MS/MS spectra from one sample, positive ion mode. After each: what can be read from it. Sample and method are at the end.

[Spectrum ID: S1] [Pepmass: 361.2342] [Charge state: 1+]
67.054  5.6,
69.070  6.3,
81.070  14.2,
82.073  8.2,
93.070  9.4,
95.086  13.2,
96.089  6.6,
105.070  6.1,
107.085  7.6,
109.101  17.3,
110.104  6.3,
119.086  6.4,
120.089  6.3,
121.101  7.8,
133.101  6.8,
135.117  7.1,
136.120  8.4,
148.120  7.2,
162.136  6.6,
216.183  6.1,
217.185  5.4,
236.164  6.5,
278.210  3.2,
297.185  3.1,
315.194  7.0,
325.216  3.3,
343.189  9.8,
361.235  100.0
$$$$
C20H34NaO4+; most likely C20H34O4 as [M+Na]+. No structure assigned. Confidence 0.73. tR 5.7 min.
Fragment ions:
- 67.054 = C5H7+
- 69.070 = C5H9+
- 81.070 = C6H9+
- 93.070 = C7H9+
- 95.086 = C7H11+
- 105.070 = C8H9+
- 107.085 = C8H11+
- 109.101 = C8H13+
- 119.086 = C9H11+
- 121.101 = C9H13+
- 133.101 = C10H13+
- 135.117 = C10H15+
- 315.194 = C18H28NaO3+ (C2H6O lost)
- 361.235 = precursor

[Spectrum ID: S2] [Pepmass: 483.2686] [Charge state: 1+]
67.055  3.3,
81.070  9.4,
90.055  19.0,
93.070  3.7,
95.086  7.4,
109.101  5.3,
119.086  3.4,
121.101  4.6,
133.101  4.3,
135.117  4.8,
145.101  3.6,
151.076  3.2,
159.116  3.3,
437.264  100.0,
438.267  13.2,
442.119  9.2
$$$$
Losses from the precursor: CH2O2 to 437.264. Tentative formulas, best first: C24H39N2O8+ 0.79. Under C24H39N2O8+: fragment formulas: 437.264 C23H37N2O6+, 135.117 C10H15+, 133.101 C10H13+, 121.101 C9H13+, 109.101 C8H13+, 95.086 C7H11+, 90.055 C3H8NO2+, 81.070 C6H9+. tR 5.7 min.

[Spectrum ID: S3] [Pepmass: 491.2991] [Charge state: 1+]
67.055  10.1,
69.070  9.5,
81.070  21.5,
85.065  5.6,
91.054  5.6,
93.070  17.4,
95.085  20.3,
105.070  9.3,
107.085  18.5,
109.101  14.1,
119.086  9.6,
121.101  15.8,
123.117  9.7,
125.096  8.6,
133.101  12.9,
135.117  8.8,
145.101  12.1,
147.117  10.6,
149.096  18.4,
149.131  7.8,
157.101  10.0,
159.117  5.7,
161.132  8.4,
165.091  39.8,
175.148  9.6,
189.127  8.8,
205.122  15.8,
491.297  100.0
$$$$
Tentative formulas, best first: C28H43O7+ 0.72. Under C28H43O7+: fragment formulas: 205.122 C13H17O2+, 189.127 C13H17O+, 175.148 C13H19+, 165.091 C10H13O2+, 161.132 C12H17+, 159.117 C12H15+, 157.101 C12H13+, 149.096 C10H13O+, 147.117 C11H15+, 145.101 C11H13+, 135.117 C10H15+, 133.101 C10H13+, 125.096 C8H13O+, 123.117 C9H15+, 121.101 C9H13+, 119.086 C9H11+, 109.101 C8H13+, 107.085 C8H11+, 105.070 C8H9+, 95.085 C7H11+, 93.070 C7H9+, 91.054 C7H7+, 85.065 C5H9O+, 81.070 C6H9+, 69.070 C5H9+, 67.055 C5H7+. tR 5.7 min.

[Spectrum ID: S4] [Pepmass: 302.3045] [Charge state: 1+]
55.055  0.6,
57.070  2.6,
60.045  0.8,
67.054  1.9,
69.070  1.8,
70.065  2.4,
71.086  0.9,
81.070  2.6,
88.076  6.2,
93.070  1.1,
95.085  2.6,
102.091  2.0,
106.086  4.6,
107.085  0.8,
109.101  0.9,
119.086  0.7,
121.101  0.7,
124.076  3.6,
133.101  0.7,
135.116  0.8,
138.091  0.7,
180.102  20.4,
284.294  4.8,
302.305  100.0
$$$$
The ion is C18H40NO2+. Likely class: Fatty Acyls. Confidence 1.00. tR 5.6 min.
Fragment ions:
- 57.070 = C4H9+
- 67.054 = C5H7+
- 69.070 = C5H9+
- 71.086 = C5H11+
- 81.070 = C6H9+
- 93.070 = C7H9+
- 95.085 = C7H11+
- 107.085 = C8H11+
- 109.101 = C8H13+
- 284.294 = C18H38NO+ (H2O lost)
- 302.305 = precursor

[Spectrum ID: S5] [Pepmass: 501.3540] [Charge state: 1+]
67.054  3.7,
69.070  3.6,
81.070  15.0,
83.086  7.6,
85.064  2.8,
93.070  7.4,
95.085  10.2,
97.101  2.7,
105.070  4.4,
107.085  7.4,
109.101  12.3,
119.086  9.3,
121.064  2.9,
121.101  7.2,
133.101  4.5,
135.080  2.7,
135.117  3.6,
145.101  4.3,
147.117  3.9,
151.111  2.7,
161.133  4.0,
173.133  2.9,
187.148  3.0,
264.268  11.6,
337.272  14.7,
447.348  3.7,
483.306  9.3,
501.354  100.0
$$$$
Low-mass fragments fit 173.133 C13H17+, 161.133 C12H17+, 147.117 C11H15+, 145.101 C11H13+, 135.117 C10H15+, 133.101 C10H13+, 121.101 C9H13+, 119.086 C9H11+, 109.101 C8H13+, 107.085 C8H11+, 105.070 C8H9+, 97.101 C7H13+, 95.085 C7H11+, 93.070 C7H9+, 83.086 C6H11+, 81.070 C6H9+, 69.070 C5H9+, 67.054 C5H7+. Tentative formulas, best first: C31H49O5+ 0.11; C26H49N2O7+ 0.10. tR 5.7 min.

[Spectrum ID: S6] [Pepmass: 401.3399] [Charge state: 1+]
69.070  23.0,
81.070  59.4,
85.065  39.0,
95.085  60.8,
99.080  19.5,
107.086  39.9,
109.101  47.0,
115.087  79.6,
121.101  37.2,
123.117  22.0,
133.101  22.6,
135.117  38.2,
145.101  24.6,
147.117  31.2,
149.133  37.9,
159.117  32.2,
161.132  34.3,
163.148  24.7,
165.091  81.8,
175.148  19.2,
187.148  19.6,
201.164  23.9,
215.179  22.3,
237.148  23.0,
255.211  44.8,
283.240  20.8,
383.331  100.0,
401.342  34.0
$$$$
Losses from the precursor: H2O to 383.331. Low-mass fragments fit 163.148 C12H19+, 161.132 C12H17+, 159.117 C12H15+, 149.133 C11H17+, 147.117 C11H15+, 145.101 C11H13+, 135.117 C10H15+, 133.101 C10H13+, 123.117 C9H15+, 121.101 C9H13+, 115.087 C5H11N2O+, 109.101 C8H13+, 107.086 C8H11+, 95.085 C7H11+, 81.070 C6H9+, 69.070 C5H9+. tR 5.6 min.

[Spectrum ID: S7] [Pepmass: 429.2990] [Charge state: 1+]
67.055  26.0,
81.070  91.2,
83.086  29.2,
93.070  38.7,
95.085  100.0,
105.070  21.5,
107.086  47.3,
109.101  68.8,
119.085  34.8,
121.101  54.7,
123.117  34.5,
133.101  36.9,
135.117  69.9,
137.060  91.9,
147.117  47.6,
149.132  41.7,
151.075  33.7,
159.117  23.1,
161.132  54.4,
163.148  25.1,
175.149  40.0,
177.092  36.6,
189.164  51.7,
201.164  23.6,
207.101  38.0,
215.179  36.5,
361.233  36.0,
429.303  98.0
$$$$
Low-mass fragments fit 163.148 C12H19+, 161.132 C12H17+, 159.117 C12H15+, 149.132 C11H17+, 147.117 C11H15+, 135.117 C10H15+, 133.101 C10H13+, 123.117 C9H15+, 121.101 C9H13+, 119.085 C9H11+, 109.101 C8H13+, 107.086 C8H11+, 105.070 C8H9+, 95.085 C7H11+, 93.070 C7H9+, 83.086 C6H11+, 81.070 C6H9+, 67.055 C5H7+. tR 5.7 min.

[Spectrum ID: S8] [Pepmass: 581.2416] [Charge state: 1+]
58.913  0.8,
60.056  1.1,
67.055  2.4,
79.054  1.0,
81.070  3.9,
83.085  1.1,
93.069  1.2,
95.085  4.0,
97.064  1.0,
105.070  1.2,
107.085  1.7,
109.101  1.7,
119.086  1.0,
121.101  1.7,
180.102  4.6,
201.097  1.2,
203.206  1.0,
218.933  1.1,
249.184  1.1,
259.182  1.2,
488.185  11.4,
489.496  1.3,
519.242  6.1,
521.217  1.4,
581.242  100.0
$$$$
Ion formula probably C33H35FN2NaO5+. Confidence 0.60. tR 5.6 min.
Fragment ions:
- 67.055 = C5H7+
- 81.070 = C6H9+
- 83.085 = C6H11+
- 93.069 = C7H9+
- 95.085 = C7H11+
- 97.064 = C6H9O+
- 107.085 = C8H11+
- 109.101 = C8H13+
- 121.101 = C9H13+
- 180.102 = C10H14NO2+
- 249.184 = C16H25O2+
- 519.242 = C32H33FN2NaO2+ (CH2O3 lost)
- 521.217 = C31H32NNaO5+•
- 581.242 = precursor

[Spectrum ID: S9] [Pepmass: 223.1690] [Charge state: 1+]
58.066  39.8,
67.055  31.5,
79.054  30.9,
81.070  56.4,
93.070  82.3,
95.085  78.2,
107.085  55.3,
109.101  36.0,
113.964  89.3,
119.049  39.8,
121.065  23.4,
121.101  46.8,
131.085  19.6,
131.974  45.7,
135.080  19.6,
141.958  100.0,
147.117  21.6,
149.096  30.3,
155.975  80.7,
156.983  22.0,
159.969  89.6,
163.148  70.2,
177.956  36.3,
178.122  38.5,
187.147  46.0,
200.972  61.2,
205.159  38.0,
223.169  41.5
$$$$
Ion formula probably C14H23O2+. Confidence 0.72. tR 5.6 min.
Fragment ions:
- 67.055 = C5H7+
- 79.054 = C6H7+
- 81.070 = C6H9+
- 93.070 = C7H9+
- 95.085 = C7H11+
- 107.085 = C8H11+
- 109.101 = C8H13+
- 119.049 = C8H7O+
- 121.065 = C8H9O+
- 121.101 = C9H13+
- 135.080 = C9H11O+ (C5H12O lost)
- 147.117 = C11H15+ (C3H8O2 lost)
- 149.096 = C10H13O+ (C4H10O lost)
- 163.148 = C12H19+ (C2H4O2 lost)
- 187.147 = C14H19+ (2 H2O lost)
- 205.159 = C14H21O+ (H2O lost)
- 223.169 = precursor

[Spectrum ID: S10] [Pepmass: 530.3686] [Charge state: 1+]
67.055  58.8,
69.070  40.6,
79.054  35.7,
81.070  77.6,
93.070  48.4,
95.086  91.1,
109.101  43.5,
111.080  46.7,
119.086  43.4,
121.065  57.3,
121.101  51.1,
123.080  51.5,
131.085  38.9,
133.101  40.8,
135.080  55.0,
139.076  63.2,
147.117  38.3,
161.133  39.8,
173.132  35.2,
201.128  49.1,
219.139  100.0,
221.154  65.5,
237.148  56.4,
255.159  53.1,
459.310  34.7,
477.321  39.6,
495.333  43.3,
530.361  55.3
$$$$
Losses from the precursor: H2O + NH3 to 495.333. Tentative formulas, best first: C28H52NO8+ 0.59. Under C28H52NO8+: fragment formulas: 495.333 C28H47O7+, 477.321 C28H45O6+, 459.310 C28H43O5+, 255.159 C14H23O4+, 237.148 C14H21O3+, 221.154 C14H21O2+, 219.139 C14H19O2+, 201.128 C14H17O+, 173.132 C13H17+, 161.133 C12H17+, 147.117 C11H15+, 139.076 C8H11O2+, 135.080 C9H11O+, 133.101 C10H13+, 131.085 C10H11+, 123.080 C8H11O+, 121.101 C9H13+, 121.065 C8H9O+, 119.086 C9H11+, 111.080 C7H11O+, 109.101 C8H13+, 95.086 C7H11+, 93.070 C7H9+, 81.070 C6H9+, 79.054 C6H7+, 69.070 C5H9+, 67.055 C5H7+. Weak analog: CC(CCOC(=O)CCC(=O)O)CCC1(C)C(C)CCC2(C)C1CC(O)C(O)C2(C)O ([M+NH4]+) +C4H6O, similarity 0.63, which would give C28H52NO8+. tR 5.6 min.

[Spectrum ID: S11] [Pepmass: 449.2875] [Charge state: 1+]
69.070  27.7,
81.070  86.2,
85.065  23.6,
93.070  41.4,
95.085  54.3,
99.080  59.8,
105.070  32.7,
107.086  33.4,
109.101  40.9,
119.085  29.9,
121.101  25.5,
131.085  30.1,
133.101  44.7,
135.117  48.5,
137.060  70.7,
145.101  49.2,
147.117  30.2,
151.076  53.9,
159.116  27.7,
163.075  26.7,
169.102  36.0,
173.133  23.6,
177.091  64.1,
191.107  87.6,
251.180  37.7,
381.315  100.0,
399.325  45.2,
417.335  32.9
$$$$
Low-mass fragments fit 173.133 C13H17+, 169.102 C13H13+, 159.116 C12H15+, 147.117 C11H15+, 145.101 C11H13+, 135.117 C10H15+, 133.101 C10H13+, 131.085 C10H11+, 121.101 C9H13+, 119.085 C9H11+, 109.101 C8H13+, 107.086 C8H11+, 105.070 C8H9+, 95.085 C7H11+, 93.070 C7H9+, 81.070 C6H9+, 69.070 C5H9+. tR 5.7 min.

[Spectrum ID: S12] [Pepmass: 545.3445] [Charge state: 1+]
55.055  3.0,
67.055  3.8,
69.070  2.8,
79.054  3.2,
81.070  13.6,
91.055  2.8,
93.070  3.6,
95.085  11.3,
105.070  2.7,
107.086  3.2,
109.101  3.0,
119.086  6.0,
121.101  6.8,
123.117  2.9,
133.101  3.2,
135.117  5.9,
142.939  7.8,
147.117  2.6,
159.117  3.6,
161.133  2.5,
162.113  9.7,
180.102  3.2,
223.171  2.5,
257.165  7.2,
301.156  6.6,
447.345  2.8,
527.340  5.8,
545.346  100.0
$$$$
Ion formula probably C32H49O7+. Confidence 0.61. tR 5.6 min.
Fragment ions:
- 55.055 = C4H7+
- 67.055 = C5H7+
- 69.070 = C5H9+
- 79.054 = C6H7+
- 81.070 = C6H9+
- 91.055 = C7H7+
- 93.070 = C7H9+
- 95.085 = C7H11+
- 105.070 = C8H9+
- 107.086 = C8H11+
- 109.101 = C8H13+
- 119.086 = C9H11+
- 121.101 = C9H13+
- 123.117 = C9H15+
- 133.101 = C10H13+
- 135.117 = C10H15+
- 147.117 = C11H15+
- 159.117 = C12H15+
- 161.133 = C12H17+
- 447.345 = C28H47O4+ (C4H2O3 lost)
- 545.346 = precursor

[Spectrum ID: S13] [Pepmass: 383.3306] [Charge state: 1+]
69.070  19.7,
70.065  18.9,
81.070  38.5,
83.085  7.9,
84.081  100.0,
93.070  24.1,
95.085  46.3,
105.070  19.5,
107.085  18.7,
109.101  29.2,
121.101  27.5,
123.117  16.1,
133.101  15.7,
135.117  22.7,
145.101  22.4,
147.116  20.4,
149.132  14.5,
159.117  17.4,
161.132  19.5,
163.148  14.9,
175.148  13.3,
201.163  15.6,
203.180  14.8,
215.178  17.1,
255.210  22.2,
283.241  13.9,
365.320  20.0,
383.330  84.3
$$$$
Losses from the precursor: H2O to 365.320. Low-mass fragments fit 163.148 C12H19+, 161.132 C12H17+, 159.117 C12H15+, 149.132 C11H17+, 147.116 C11H15+, 145.101 C11H13+, 135.117 C10H15+, 133.101 C10H13+, 123.117 C9H15+, 121.101 C9H13+, 109.101 C8H13+, 107.085 C8H11+, 105.070 C8H9+, 95.085 C7H11+, 93.070 C7H9+, 84.081 C5H10N+, 83.085 C6H11+, 81.070 C6H9+, 70.065 C4H8N+, 69.070 C5H9+. tR 5.6 min.

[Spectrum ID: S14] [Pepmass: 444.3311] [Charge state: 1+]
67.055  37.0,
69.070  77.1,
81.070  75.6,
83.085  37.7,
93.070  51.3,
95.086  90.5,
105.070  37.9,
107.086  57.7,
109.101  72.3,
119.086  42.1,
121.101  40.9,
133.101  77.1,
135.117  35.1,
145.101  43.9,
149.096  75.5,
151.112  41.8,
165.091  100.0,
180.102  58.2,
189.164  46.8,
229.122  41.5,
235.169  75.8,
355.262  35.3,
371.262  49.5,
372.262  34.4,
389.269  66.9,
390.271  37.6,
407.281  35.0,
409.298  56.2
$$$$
Low-mass fragments fit 151.112 C10H15O+, 149.096 C10H13O+, 145.101 C11H13+, 135.117 C10H15+, 133.101 C10H13+, 121.101 C9H13+, 119.086 C9H11+, 109.101 C8H13+, 107.086 C8H11+, 105.070 C8H9+, 95.086 C7H11+, 93.070 C7H9+, 83.085 C6H11+, 81.070 C6H9+, 69.070 C5H9+, 67.055 C5H7+. Tentative formulas, best first: C24H46NO6+ 0.49. tR 5.6 min.

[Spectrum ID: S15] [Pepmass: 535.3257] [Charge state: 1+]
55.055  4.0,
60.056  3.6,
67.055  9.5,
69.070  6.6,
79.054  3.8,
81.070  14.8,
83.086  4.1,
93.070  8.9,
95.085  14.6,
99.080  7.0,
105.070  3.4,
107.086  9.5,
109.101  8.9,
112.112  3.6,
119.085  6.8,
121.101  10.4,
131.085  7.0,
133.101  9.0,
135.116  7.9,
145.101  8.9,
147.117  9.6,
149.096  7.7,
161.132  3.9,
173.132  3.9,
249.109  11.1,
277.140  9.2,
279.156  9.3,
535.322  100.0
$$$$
Low-mass fragments fit 173.132 C13H17+, 161.132 C12H17+, 147.117 C11H15+, 145.101 C11H13+, 135.116 C10H15+, 133.101 C10H13+, 131.085 C10H11+, 121.101 C9H13+, 119.085 C9H11+, 112.112 C7H14N+, 109.101 C8H13+, 107.086 C8H11+, 105.070 C8H9+, 95.085 C7H11+, 93.070 C7H9+, 83.086 C6H11+, 81.070 C6H9+, 79.054 C6H7+, 69.070 C5H9+, 67.055 C5H7+, 55.055 C4H7+. tR 5.6 min.

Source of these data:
Organism or sample type: Homo sapiens
Instrument: Q Exactive
Preparation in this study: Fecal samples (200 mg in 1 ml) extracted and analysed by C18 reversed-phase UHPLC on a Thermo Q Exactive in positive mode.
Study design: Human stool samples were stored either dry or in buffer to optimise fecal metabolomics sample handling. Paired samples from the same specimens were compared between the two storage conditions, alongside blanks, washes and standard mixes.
Material: stool
Treatment: stored dry (no buffer)
Method: C18 RP UHPLC positive, Q Exactive
Data set: Neurogerm Core buffer-stored samples.
Keywords: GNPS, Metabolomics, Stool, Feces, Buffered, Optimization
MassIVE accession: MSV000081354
